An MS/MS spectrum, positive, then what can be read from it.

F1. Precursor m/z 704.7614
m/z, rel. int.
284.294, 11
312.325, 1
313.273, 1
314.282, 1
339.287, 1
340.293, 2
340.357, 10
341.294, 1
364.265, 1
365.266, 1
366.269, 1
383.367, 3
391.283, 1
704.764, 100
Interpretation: Formula candidates: C48H98NO+ (55% of fragment height). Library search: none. Observed at 10.7 min.

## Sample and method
Organism: Mus musculus
Study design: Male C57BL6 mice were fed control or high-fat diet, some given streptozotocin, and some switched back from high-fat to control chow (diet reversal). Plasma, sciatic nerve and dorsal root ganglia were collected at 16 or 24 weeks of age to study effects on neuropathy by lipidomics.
Strain: C57BL/6
Time: 24 weeks of age
Material: dorsal root ganglia
Treatment: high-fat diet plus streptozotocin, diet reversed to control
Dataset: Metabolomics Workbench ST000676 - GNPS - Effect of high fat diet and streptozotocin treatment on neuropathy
